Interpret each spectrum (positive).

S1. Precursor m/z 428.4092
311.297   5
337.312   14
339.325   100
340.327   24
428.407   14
Fragment formulas: 339.325 C22H43O2+, 311.297 C20H39O2+. Ion C26H54NO3+, likely [M]+ of C26H54NO3; structure open. Retention time: 555 s.
Structure candidates for C26H54NO3 [M]+, most likely first: CCCCCCCCCCCCCCCCCCCC(=O)OCC[N+](C)(C)CCO (in silico): 17% | other: 83%

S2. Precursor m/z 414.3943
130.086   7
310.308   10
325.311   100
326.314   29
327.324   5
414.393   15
Fragment formulas: 327.324 C21H43O2+, 325.311 C21H41O2+, 310.308 C20H40NO+, 130.086 C6H12NO2+. Ion C25H52NO3+, likely [M]+ of C25H52NO3; structure open. Retention time: 566 s.
Structure candidates for C25H52NO3 [M]+, most likely first: CCCCCCCCCCCCCCCCCC(=O)OCCC[N+](C)(C)CCO (in silico): 11% | other: 89%

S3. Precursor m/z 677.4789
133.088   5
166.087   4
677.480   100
Tentatively CCCCCCCCCCCCCCOCCOCCOCCOCCOCCOCCOCCOCCOCCOCCO or a related isomer (C34H70O11, [M+Na]+). Class: Organooxygen compounds. This ion alone may not settle the call. Retention time: 567 s.

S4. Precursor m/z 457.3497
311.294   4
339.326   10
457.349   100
Neutral losses: C6H10O4 to 311.294. Ion C24H50NaO6+, likely [M+Na]+ of C24H50O6; structure open. Class: Organooxygen compounds. This ion alone may not settle the call. Retention time: 580 s.

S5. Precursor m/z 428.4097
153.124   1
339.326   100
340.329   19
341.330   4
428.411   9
Ion C26H54NO3+, likely [M]+ of C26H54NO3; structure open. Retention time: 592 s.
Structure candidates for C26H54NO3 [M]+, most likely first: CCCCCCCCCCCCCCCCCCCC(=O)OCC[N+](C)(C)CCO (in silico): 17% | other: 83%

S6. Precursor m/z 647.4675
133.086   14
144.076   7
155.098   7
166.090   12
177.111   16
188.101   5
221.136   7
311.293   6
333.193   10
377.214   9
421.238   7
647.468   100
Peaks explained: 421.238 C18H38NaO9+, 377.214 C16H34NaO8+, 333.193 C16H29O7+, 311.293 C20H39O2+, 221.136 C10H21O5+. Ion C33H68NaO10+, likely [M+Na]+ of C33H68O10; structure open. Retention time: 593 s.
Structure candidates for C33H68O10 [M+Na]+, most likely first: CCCCCCCCCCCCCCCOCCOCCOCCOCCOCCOCCOCCOCCOCCO: 39% | CCCCCCCCCCCCCOCCOCCOCCOCCOCCOCCOCCOCCOCCOCC: 12% | CCCCCCCCCCCCOCC(C)OCC(C)OCC(C)OCCOCCOCCOCCOCCOCCO: 5% | other: 44%

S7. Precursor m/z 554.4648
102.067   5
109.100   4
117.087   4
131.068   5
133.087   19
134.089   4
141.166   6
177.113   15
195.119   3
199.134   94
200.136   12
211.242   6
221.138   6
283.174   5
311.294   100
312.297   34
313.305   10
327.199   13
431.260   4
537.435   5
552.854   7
Ion formula C29H64NO8+; adduct and structure open. A better scan would help confirm this. Retention time: 603 s.

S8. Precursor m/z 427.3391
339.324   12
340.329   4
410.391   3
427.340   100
Tentatively 2-[2-[2-(2-pentadecoxyethoxy)ethoxy]ethoxy]ethanol, CCCCCCCCCCCCCCCOCCOCCOCCOCCO or a related isomer (C23H48O5, [M+Na]+). This ion alone may not settle the call. Retention time: 603 s.

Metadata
Organism listed for the study: Homo sapiens
MS platform: maXis
Run details: material: child mattress dust; health: no asthma
Project: Mattress Dust
Keywords: asthma
